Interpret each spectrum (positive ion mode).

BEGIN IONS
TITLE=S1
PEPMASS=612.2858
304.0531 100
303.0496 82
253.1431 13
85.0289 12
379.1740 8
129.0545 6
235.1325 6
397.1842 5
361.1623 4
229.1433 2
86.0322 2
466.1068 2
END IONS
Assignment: Best ion formula, uncertain: C26H46NO15+. A better scan would help confirm this. Estimated probability 0.75. Retention 4.4 min.
Peak formulas, by exact mass: 85.0289 C4H5O2+ | 129.0545 C6H9O3+ | 235.1325 C14H19O3+ | 253.1431 C14H21O4+ | 303.0496 C15H11O7+

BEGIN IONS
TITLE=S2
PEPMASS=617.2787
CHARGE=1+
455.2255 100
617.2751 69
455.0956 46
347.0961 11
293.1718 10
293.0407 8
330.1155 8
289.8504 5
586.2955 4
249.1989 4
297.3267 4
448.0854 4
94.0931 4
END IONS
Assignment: Ion C27H46NaO14+, likely [M+Na]+ of C27H46O14; structure open. A better scan would help confirm this. Estimated probability 0.92. Retention 4.7 min.
Peak formulas, by exact mass: 293.1718 C15H26NaO4+ | 455.2255 C21H36NaO9+ | 617.2751 precursor

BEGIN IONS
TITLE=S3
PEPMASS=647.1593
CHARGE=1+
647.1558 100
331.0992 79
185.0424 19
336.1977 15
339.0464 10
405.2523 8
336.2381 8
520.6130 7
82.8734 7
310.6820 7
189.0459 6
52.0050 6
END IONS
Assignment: Likely COc1cc(-c2oc3cc(O)cc(O)c3c(=O)c2OCC2OC(OC3OC(C)C(O)C(O)C3O)C(O)C(O)C2O)ccc1O or a close isomer (C28H32O16, [M+Na]+). Likely class: Flavonoids. A better scan would help confirm this. Estimated probability 0.73. Retention 4.5 min.
Ranked candidates for C28H32O16 [M+Na]+: Isorhamnetin 3-O-neohesperidoside, COc1cc(-c2oc3cc(O)cc(O)c3c(=O)c2OC2OC(CO)C(O)C(O)C2OC2OC(C)C(O)C(O)C2O)ccc1O, p=0.05 | isorhamnetin-3-O-rutinoside, COc1cc(-c2oc3cc(O)cc(O)c3c(=O)c2OC2OC(COC3OC(C)C(O)C(O)C3O)C(O)C(O)C2O)ccc1O, p=0.04 | COc1cc(-c2oc3cc(O)cc(O)c3c(=O)c2OCC2OC(OC3OC(C)C(O)C(O)C3O)C(O)C(O)C2O)ccc1O, p=0.04 | other, p=0.87
Peak formulas, by exact mass: 185.0424 C6H10NaO5+ | 331.0992 C12H20NaO9+ | 339.0464 C16H12NaO7+ | 647.1558 precursor

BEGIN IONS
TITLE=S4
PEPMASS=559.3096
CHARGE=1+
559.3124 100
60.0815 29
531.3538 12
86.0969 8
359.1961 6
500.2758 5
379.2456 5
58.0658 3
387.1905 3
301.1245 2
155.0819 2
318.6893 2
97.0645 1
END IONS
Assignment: Precursor loses C6H12O6 to 379.2456. By mass alone: 155.0819 C7H11N2O2+, 86.0969 C5H12N+, 60.0815 C3H10N+, 58.0658 C3H8N+. Often a marker: 86.0969 (leucine or isoleucine immonium); isomers are possible. Retention 4.7 min.

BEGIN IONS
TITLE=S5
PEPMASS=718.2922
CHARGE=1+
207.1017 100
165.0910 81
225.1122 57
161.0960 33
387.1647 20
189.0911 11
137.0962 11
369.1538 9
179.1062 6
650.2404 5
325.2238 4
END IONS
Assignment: Ion C32H48NO17+, likely [M+NH4]+ of C32H44O17; structure open. A better scan would help confirm this. Estimated probability 0.84. Retention 4.6 min.
Peak formulas, by exact mass: 137.0962 C9H13O+ | 161.0960 C11H13O+ | 165.0910 C10H13O2+ | 179.1062 C11H15O2+ | 189.0911 C12H13O2+ | 207.1017 C12H15O3+ | 225.1122 C12H17O4+ | 369.1538 C18H25O8+ | 387.1647 C18H27O9+

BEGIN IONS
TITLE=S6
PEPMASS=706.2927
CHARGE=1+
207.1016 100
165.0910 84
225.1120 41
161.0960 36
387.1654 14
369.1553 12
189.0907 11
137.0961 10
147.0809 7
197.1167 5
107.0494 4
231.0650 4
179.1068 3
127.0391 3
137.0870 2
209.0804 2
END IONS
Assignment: Best ion formula, uncertain: C31H48NO17+. A better scan would help confirm this. Estimated probability 0.74. Retention 4.5 min.
Peak formulas, by exact mass: 137.0961 C9H13O+ | 147.0809 C10H11O+ | 161.0960 C11H13O+ | 165.0910 C10H13O2+ | 189.0907 C12H13O2+ | 197.1167 C11H17O3+ | 207.1016 C12H15O3+ | 225.1120 C12H17O4+ | 369.1553 C18H25O8+ | 387.1654 C18H27O9+

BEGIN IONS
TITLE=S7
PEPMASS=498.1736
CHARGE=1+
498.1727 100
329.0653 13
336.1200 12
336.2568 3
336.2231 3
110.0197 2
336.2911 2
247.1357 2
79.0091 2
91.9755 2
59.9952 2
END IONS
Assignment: Best ion formula, uncertain: C24H29NNaO9+. Estimated probability 0.68. Retention 4.4 min.
Ranked candidates for C24H29NO9 [M+Na]+: COc1cc(CCNC(=O)C=Cc2ccc(OC3OC(CO)C(O)C(O)C3O)cc2)ccc1O, p=0.34 | other, p=0.66
Peak formulas, by exact mass: 247.1357 C18H17N+• | 329.0653 C17H13O7+ | 336.1200 C18H19NNaO4+ | 498.1727 precursor

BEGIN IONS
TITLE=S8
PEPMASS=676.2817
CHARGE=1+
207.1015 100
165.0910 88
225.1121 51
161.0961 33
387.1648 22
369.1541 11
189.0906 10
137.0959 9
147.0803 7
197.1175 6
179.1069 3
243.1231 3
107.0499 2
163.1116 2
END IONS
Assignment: Best ion formula, uncertain: C30H46NO16+. A better scan would help confirm this. Estimated probability 0.71. Retention 4.5 min.
Peak formulas, by exact mass: 137.0959 C9H13O+ | 147.0803 C10H11O+ | 161.0961 C11H13O+ | 165.0910 C10H13O2+ | 189.0906 C12H13O2+ | 197.1175 C11H17O3+ | 207.1015 C12H15O3+ | 225.1121 C12H17O4+ | 369.1541 C18H25O8+ | 387.1648 C18H27O9+

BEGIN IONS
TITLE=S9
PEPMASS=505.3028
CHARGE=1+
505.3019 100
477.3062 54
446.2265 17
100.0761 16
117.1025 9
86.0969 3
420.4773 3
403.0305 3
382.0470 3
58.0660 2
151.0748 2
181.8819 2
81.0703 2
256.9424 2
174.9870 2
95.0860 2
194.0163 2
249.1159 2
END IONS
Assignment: Best ion formula, uncertain: C26H41N4O6+. Estimated probability 0.53. Retention 4.6 min.
Peak formulas, by exact mass: 58.0660 C3H8N+ | 81.0703 C6H9+ | 86.0969 C5H12N+ | 100.0761 C5H10NO+ | 117.1025 C5H13N2O+ | 151.0748 C9H11O2+ | 477.3062 C25H41N4O5+ | 505.3019 precursor

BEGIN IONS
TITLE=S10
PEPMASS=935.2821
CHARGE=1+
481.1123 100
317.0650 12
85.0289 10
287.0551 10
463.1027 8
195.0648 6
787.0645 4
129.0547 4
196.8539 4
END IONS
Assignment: Best ion formula, uncertain: C43H51O23+. Estimated probability 0.53. Retention 4.2 min.
Peak formulas, by exact mass: 85.0289 C4H5O2+ | 195.0648 C10H11O4+ | 287.0551 C15H11O6+ | 317.0650 C16H13O7+ | 463.1027 C25H19O9+ | 481.1123 C25H21O10+

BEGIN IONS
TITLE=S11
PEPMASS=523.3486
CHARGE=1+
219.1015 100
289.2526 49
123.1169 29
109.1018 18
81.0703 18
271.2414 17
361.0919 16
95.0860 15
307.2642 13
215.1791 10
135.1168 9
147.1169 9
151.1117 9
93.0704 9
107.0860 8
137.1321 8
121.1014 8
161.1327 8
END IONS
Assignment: By mass alone: 161.1327 C12H17+, 147.1169 C11H15+, 137.1321 C10H17+, 135.1168 C10H15+, 123.1169 C9H15+, 121.1014 C9H13+, 109.1018 C8H13+, 107.0860 C8H11+, 95.0860 C7H11+, 93.0704 C7H9+, 81.0703 C6H9+. Tentative formulas, best first: C27H47N4O6+ (score 0.15, explains 95%). Retention 4.4 min.

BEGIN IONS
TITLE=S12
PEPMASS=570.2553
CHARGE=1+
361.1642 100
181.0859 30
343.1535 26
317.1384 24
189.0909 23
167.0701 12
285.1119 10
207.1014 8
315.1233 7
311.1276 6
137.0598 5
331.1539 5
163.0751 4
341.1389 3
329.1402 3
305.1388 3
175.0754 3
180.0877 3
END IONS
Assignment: Tentatively COc1cc(C2Oc3c(OC)cc(CCCO)cc3C2COC2OC(CO)C(O)C(O)C2O)cc(OC)c1O or a related isomer (C27H36O12, [M+NH4]+). Likely class: 2-arylbenzofuran flavonoids. Estimated probability 0.52. Retention 4.5 min.
Peak formulas, by exact mass: 137.0598 C8H9O2+ | 167.0701 C9H11O3+ | 181.0859 C10H13O3+ | 189.0909 C12H13O2+ | 207.1014 C12H15O3+ | 285.1119 C17H17O4+ | 311.1276 C19H19O4+ | 315.1233 C18H19O5+ | 317.1384 C18H21O5+ | 331.1539 C19H23O5+ | 343.1535 C20H23O5+ | 361.1642 C20H25O6+

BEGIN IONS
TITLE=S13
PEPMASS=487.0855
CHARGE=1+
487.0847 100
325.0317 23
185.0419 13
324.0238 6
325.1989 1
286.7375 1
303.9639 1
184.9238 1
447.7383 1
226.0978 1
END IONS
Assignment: Tentatively Hyperoside, O=c1c(OC2OC(CO)C(O)C(O)C2O)c(-c2ccc(O)c(O)c2)oc2cc(O)cc(O)c12 or a related isomer (C21H20O12, [M+Na]+). Estimated probability 0.65. Retention 4.6 min.
Ranked candidates for C21H20O12 [M+Na]+: Hyperoside, O=c1c(OC2OC(CO)C(O)C(O)C2O)c(-c2ccc(O)c(O)c2)oc2cc(O)cc(O)c12, p=0.65 | Isoquercitroside, O=c1c(OC2OC(C(O)CO)C(O)C2O)c(-c2ccc(O)c(O)c2)oc2cc(O)cc(O)c12, p=0.08 | other, p=0.27
Peak formulas, by exact mass: 185.0419 C6H10NaO5+ | 324.0238 C15H9NaO7+• | 325.0317 C15H10NaO7+ | 487.0847 precursor

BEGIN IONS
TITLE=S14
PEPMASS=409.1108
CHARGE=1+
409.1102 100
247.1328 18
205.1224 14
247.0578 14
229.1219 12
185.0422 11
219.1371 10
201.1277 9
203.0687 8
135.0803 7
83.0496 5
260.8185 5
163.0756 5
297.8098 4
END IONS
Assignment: Best ion formula, uncertain: C17H22NaO10+. Estimated probability 0.60. Retention 4.4 min.
Peak formulas, by exact mass: 83.0496 C5H7O+ | 135.0803 C9H11O+ | 163.0756 C10H11O2+ | 185.0422 C6H10NaO5+ | 201.1277 C14H17O+ | 203.0687 C10H12NaO3+ | 205.1224 C13H17O2+ | 219.1371 C14H19O2+ | 229.1219 C15H17O2+ | 247.0578 C11H12NaO5+ | 247.1328 C15H19O3+ | 409.1102 precursor

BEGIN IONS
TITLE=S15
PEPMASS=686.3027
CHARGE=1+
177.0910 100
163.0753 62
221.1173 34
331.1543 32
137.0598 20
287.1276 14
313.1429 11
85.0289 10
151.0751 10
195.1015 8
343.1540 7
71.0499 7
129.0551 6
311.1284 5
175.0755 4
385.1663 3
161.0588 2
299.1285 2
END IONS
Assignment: Tentatively COc1cc(C2Oc3c(OC)cc(CCCOC4OC(CO)C(O)C(O)C4O)cc3C2COC2OC(C)C(O)C(O)C2O)ccc1O or a related isomer (C32H44O15, [M+NH4]+). Estimated probability 0.53. Retention 4.6 min.
Ranked candidates for C32H44O15 [M+NH4]+: COc1cc(C2Oc3c(OC)cc(CCCO)cc3C2COC2OC(COC3OC(C)C(O)C(O)C3O)C(O)C(O)C2O)ccc1O, p=0.18 | COc1cc(C2Oc3c(OC)cc(CCCOC4OC(CO)C(O)C(O)C4O)cc3C2COC2OC(C)C(O)C(O)C2O)ccc1O, p=0.14 | COc1cc(C2Oc3c(OC)cc(CCCO)cc3C2COC2OC(CO)C(O)C(O)C2O)ccc1OC1OC(C)C(O)C(O)C1O (in silico), p=0.06 | other, p=0.62
Peak formulas, by exact mass: 71.0499 C4H7O+ | 85.0289 C4H5O2+ | 129.0551 C6H9O3+ | 137.0598 C8H9O2+ | 151.0751 C9H11O2+ | 163.0753 C10H11O2+ | 177.0910 C11H13O2+ | 195.1015 C11H15O3+ | 221.1173 C13H17O3+ | 287.1276 C17H19O4+ | 311.1284 C19H19O4+ | 313.1429 C19H21O4+ | 331.1543 C19H23O5+ | 343.1540 C20H23O5+

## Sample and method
Organism or sample type: Notocactus
Instrument: Orbitrap Fusion
Study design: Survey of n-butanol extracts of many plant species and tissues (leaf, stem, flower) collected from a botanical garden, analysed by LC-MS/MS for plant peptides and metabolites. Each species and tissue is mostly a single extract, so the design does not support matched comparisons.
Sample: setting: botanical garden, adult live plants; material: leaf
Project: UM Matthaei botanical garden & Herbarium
